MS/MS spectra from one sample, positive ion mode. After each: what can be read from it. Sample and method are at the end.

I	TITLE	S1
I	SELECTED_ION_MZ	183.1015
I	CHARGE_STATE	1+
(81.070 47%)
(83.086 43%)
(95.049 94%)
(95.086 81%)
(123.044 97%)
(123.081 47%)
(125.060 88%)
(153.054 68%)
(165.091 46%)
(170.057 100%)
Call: Ion C10H15O3+, likely [M+H]+ of C10H14O3; structure open. Confidence 0.85. RT 26 s.
Peak assignments: m/z 81.070 C6H9+ | m/z 83.086 C6H11+ | m/z 95.049 C6H7O+ loss of C4H8O2 | m/z 95.086 C7H11+ loss of C3H4O3 | m/z 123.044 C7H7O2+ loss of C3H8O | m/z 123.081 C8H11O+ loss of C2H4O2 | m/z 125.060 C7H9O2+ loss of C3H6O | m/z 153.054 C8H9O3+ loss of C2H6 | m/z 165.091 C10H13O2+ loss of H2O

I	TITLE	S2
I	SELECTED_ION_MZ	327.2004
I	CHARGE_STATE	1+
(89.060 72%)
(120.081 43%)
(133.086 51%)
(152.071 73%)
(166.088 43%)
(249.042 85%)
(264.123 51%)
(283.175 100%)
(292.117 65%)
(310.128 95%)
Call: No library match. No formula scored well. Low-mass fragments fit 120.081 C8H10N+, 89.060 C4H9O2+. Possible markers: 120.081 (phenylalanine immonium), 89.060 (polyethylene glycol unit). RT 31 s.

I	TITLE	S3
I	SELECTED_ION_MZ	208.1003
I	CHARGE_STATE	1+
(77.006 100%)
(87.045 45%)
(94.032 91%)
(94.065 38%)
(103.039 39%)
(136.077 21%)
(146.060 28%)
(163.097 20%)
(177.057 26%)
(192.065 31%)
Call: Ion formula probably C8H18NO3S+. Confidence 0.69. RT 31 s.
Peak assignments: m/z 77.006 C2H5OS+ | m/z 87.045 C4H7O2+ | m/z 94.032 C2H8NOS+ | m/z 94.065 C6H8N+ | m/z 103.039 C4H7O3+

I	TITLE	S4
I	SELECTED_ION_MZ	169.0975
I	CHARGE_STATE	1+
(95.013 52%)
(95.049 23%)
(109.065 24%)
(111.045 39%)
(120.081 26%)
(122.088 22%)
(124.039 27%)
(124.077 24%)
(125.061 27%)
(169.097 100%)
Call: Ion formula probably C8H13N2O2+. Confidence 0.68. RT 32 s.
Peak assignments: m/z 95.013 C5H3O2+ loss of C3H10N2 | m/z 95.049 C6H7O+ loss of C2H6N2O | m/z 109.065 C7H9O+ loss of CH4N2O | m/z 111.045 C6H7O2+ loss of C2H6N2 | m/z 124.039 C6H6NO2+ loss of C2H7N | m/z 169.097 C8H13N2O2+ precursor

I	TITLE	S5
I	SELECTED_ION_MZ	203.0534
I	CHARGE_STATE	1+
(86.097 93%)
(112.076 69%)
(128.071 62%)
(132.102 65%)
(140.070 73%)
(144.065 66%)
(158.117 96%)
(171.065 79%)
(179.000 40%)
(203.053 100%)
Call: Ion formula probably C7H8N4NaO2+. Another ion of the same compound would help confirm this. Much of the strong signal is not assigned to this ion. RT 33 s.

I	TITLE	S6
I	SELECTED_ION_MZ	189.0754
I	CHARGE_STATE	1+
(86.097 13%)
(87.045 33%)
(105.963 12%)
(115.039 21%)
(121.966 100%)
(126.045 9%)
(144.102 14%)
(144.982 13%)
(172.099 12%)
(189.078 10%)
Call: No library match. No formula scored well. Low-mass fragments fit 115.039 C5H7O3+, 87.045 C4H7O2+. RT 33 s.

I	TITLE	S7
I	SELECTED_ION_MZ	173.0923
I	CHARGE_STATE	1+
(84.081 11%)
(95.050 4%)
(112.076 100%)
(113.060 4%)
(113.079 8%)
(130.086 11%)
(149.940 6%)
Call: Ion C7H13N2O3+, likely [M+H]+ of C7H12N2O3; structure open. Confidence 0.87. RT 33 s.
Peak assignments: m/z 84.081 C5H10N+ loss of C2H3NO3 | m/z 95.050 C6H7O+ loss of CH6N2O2 | m/z 112.076 C6H10NO+ loss of CH3NO2 | m/z 113.060 C6H9O2+ loss of CH4N2O | m/z 130.086 C6H12NO2+ loss of HNCO

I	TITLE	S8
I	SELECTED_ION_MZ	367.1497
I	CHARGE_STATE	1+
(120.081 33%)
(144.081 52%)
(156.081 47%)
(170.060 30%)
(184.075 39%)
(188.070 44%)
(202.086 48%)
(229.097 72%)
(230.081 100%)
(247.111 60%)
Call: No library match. No formula scored well. Low-mass fragments fit 156.081 C11H10N+, 144.081 C10H10N+, 120.081 C8H10N+. Possible markers: 120.081 (phenylalanine immonium). RT 34 s.

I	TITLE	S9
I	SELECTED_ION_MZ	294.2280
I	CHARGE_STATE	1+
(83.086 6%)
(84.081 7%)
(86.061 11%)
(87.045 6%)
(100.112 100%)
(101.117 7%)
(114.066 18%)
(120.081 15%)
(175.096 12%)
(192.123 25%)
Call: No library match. Ranked ion formulas (unconfirmed): C14H32NO5+, score 0.43. Low-mass fragments fit 100.112 C6H14N+, 86.061 C4H8NO+, 84.081 C5H10N+, 83.086 C6H11+. RT 35 s.

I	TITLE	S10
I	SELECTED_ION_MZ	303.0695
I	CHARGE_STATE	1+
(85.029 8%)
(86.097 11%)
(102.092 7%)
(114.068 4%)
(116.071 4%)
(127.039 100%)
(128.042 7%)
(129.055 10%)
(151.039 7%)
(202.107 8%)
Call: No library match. Ranked ion formulas (unconfirmed): C6H16N4O8P+, score 0.09. Precursor loses C6H8O6 to 127.039. Low-mass fragments fit 102.092 C5H12NO+, 86.097 C5H12N+, 85.029 C4H5O2+. RT 36 s.

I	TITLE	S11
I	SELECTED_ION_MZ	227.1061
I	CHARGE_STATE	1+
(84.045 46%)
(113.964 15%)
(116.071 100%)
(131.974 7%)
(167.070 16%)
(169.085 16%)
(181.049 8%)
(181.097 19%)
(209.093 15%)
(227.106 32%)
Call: Ion formula probably C15H15O2+. The call may need more than this one scan. Much of the strong signal is not assigned to this ion. RT 36 s.

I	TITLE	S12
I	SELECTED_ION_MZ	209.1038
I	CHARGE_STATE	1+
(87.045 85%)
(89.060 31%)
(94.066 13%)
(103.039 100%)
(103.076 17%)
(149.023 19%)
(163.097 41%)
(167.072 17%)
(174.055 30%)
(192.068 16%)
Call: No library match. No formula scored well. Low-mass fragments fit 103.076 C5H11O2+, 103.039 C4H7O3+, 94.066 C6H8N+, 89.060 C4H9O2+, 87.045 C4H7O2+. Possible markers: 89.060 (polyethylene glycol unit). RT 38 s.

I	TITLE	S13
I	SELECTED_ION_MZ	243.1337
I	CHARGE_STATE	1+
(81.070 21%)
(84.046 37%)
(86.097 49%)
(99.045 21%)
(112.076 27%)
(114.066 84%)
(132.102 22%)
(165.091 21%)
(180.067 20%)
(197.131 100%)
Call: Ion formula probably C11H19N2O4+. RT 39 s.

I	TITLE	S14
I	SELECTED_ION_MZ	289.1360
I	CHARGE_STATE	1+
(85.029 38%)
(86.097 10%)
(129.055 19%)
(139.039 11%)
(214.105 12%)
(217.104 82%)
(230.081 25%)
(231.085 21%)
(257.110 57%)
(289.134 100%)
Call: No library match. No formula scored well. Precursor loses CH4O to 257.110, C2H5NO2 to 214.105. Low-mass fragments fit 86.097 C5H12N+, 85.029 C4H5O2+. RT 39 s.

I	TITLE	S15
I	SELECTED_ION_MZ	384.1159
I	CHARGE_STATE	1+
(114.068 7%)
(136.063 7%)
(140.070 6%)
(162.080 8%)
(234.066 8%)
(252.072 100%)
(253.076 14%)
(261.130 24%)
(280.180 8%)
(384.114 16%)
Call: [M+H]+ of C14H17N5O8, probably S-N6-succinyladenosine, O=C(O)CC(Nc1ncnc2c1ncn2C1OC(CO)C(O)C1O)C(=O)O. Confidence 0.88. RT 40 s.
Structure candidates for C14H17N5O8 [M+H]+, most likely first: 88% S-N6-succinyladenosine, O=C(O)CC(Nc1ncnc2c1ncn2C1OC(CO)C(O)C1O)C(=O)O | 12% not listed
Peak assignments: m/z 140.070 C7H10NO2+ | m/z 252.072 C9H10N5O4+ (*n1cnc2c(NC(CC(=O)O)C(=O)O)ncnc21) | m/z 384.114 C14H18N5O8+ precursor

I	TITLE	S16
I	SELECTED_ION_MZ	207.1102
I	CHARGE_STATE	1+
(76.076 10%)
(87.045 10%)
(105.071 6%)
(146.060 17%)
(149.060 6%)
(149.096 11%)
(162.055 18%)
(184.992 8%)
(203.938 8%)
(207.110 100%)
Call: Ion formula C9H16N2NaO2+; adduct and structure open. Another ion of the same compound would help confirm this. RT 46 s.

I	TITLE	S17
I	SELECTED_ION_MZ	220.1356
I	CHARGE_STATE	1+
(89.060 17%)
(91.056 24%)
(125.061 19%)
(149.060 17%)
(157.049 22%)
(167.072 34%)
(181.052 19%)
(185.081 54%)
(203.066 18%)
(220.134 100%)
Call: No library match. No formula scored well. Low-mass fragments fit 89.060 C4H9O2+. Possible markers: 89.060 (polyethylene glycol unit). RT 47 s.

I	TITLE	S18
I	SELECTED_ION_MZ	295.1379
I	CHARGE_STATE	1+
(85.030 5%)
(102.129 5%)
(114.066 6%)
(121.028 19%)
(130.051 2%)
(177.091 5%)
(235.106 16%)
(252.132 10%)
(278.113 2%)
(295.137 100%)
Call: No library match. No formula scored well. Precursor loses NH3 to 278.113, HNCO to 252.132. RT 50 s.

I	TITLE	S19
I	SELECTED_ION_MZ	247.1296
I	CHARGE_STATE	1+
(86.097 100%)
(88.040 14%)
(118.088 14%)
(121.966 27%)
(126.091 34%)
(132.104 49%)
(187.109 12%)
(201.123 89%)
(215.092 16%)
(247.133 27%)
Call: Ion formula probably C10H19N2O5+. Another ion of the same compound would help confirm this. Confidence 0.83. RT 53 s.
Peak assignments: m/z 86.097 C5H12N+ | m/z 88.040 C3H6NO2+ | m/z 126.091 C7H12NO+ | m/z 187.109 C8H15N2O3+ loss of C2H4O2 | m/z 201.123 C9H17N2O3+ loss of CH2O2

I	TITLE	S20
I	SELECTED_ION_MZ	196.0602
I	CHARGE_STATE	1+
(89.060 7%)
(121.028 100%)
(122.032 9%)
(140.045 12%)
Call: Ion formula probably C9H10NO4+. The call may need more than this one scan. Confidence 0.79. RT 58 s.
Peak assignments: m/z 121.028 C7H5O2+ loss of C2H5NO2

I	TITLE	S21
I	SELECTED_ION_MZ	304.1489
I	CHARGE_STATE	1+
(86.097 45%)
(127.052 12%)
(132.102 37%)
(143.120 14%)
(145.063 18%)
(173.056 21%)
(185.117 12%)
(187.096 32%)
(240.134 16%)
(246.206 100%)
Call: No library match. No formula scored well. Precursor loses CH2O2 + H2O to 240.134. Low-mass fragments fit 173.056 C6H9N2O4+, 132.102 C6H14NO2+, 86.097 C5H12N+. Possible markers: 86.097 (leucine or isoleucine immonium). RT 59 s.

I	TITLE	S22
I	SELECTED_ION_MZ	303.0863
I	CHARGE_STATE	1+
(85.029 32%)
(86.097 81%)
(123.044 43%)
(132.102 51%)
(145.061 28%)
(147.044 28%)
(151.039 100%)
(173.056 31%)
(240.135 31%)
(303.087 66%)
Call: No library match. Ranked ion formulas (unconfirmed): C8H21N2O6P2+, score 0.19. Low-mass fragments fit 145.061 C5H9N2O3+, 86.097 C5H12N+, 85.029 C4H5O2+. Possible markers: 86.097 (leucine or isoleucine immonium). RT 61 s.

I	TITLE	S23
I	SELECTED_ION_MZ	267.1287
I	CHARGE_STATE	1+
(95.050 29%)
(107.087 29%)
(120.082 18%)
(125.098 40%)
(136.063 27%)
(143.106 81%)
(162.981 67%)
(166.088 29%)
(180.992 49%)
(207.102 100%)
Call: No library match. No formula scored well. Low-mass fragments fit 120.082 C8H10N+. Possible markers: 120.082 (phenylalanine immonium). RT 61 s.

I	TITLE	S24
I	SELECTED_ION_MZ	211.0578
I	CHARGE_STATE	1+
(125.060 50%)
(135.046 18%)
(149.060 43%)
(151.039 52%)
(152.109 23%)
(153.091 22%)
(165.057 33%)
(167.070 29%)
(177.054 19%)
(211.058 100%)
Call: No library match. No formula scored well. Low-mass fragments fit 125.060 C7H9O2+. RT 63 s.

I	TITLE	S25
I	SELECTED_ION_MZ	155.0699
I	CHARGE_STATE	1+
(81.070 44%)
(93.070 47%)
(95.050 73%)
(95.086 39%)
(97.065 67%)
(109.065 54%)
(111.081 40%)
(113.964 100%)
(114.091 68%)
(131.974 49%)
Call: Ion C8H11O3+, likely [M+H]+ of C8H10O3; structure open. Confidence 0.77. RT 64 s.
Peak assignments: m/z 81.070 C6H9+ loss of C2H2O3 | m/z 93.070 C7H9+ loss of CH2O3 | m/z 95.050 C6H7O+ loss of C2H4O2 | m/z 97.065 C6H9O+ loss of C2H2O2 | m/z 109.065 C7H9O+ loss of CH2O2 | m/z 111.081 C7H11O+ loss of CO2

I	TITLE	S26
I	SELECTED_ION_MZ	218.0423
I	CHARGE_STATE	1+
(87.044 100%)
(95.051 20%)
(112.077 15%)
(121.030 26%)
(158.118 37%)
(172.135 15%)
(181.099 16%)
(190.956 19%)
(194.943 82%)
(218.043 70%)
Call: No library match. No formula scored well. Low-mass fragments fit 87.044 C4H7O2+. RT 65 s.

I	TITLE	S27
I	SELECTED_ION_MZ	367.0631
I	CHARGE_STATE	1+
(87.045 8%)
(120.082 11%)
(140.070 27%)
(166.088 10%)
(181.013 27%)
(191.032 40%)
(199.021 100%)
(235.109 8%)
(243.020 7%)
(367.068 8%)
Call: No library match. No formula scored well. Precursor loses C6H8O6 to 191.032. Low-mass fragments fit 120.082 C8H10N+, 87.045 C4H7O2+. RT 67 s.

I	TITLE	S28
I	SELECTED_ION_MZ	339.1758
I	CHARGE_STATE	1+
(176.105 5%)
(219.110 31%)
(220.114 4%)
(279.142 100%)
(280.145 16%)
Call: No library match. Ranked ion formulas (unconfirmed): C13H27N2O8+, score 0.24. RT 67 s.

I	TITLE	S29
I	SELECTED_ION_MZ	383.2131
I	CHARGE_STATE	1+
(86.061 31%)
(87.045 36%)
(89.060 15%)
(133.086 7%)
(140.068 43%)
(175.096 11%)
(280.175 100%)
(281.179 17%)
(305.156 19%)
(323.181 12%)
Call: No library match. No formula scored well. Low-mass fragments fit 89.060 C4H9O2+, 87.045 C4H7O2+, 86.061 C4H8NO+. Possible markers: 89.060 (polyethylene glycol unit). RT 78 s.

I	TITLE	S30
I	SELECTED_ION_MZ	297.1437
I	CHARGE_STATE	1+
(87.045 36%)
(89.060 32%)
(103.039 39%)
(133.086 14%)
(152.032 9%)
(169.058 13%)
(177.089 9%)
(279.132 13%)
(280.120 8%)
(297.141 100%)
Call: Likely magnesium adduct ion: MgC10H26N2O4Cl+. Confidence 0.51. RT 85 s.

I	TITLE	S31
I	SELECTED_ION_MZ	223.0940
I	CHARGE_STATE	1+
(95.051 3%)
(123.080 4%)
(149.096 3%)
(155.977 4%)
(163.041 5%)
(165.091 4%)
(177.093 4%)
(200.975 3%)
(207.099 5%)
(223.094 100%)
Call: Ion C10H16NaO4+, likely [M+Na]+ of C10H16O4; structure open. RT 87 s.

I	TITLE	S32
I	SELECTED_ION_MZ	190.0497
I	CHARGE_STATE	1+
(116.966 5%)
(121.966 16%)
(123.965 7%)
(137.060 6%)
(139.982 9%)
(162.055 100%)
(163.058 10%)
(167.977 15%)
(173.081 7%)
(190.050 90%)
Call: [M+H]+ of C10H7NO3, probably Kynurenic acid, O=C(O)c1cc(=O)c2ccccc2[nH]1. Class: Quinolines and derivatives. Confidence 0.78. RT 89 s.
Structure candidates for C10H7NO3 [M+H]+, most likely first: 78% Kynurenic acid, O=C(O)c1cc(=O)c2ccccc2[nH]1 | 22% not listed
Peak assignments: m/z 162.055 C9H8NO2+ loss of CO | m/z 190.050 C10H8NO3+ precursor

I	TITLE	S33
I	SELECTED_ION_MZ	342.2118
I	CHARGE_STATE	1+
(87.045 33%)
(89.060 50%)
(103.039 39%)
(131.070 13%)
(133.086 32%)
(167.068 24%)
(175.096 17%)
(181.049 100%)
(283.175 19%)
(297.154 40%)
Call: Ion formula probably C14H32NO8+. Confidence 0.67. RT 89 s.
Peak assignments: m/z 87.045 C4H7O2+ | m/z 89.060 C4H9O2+ | m/z 103.039 C4H7O3+ | m/z 131.070 C6H11O3+ | m/z 175.096 C8H15O4+ | m/z 181.049 C9H9O4+ | m/z 283.175 C12H27O7+ loss of C2H5NO | m/z 297.154 C12H25O8+ loss of C2H7N

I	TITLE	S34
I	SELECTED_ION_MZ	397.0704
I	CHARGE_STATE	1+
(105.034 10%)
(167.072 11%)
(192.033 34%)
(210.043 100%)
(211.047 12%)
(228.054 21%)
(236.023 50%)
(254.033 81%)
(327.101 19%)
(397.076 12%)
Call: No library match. Ranked ion formulas (unconfirmed): C16H17N2O8S+, score 0.38. RT 96 s.

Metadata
Source given for the study: environmental samples
Acquired on: Q Exactive
Setting: roommates apartment
Extract: 50% ethanol swab
Material: surface swab
Study: MS Human Habitat Group 4
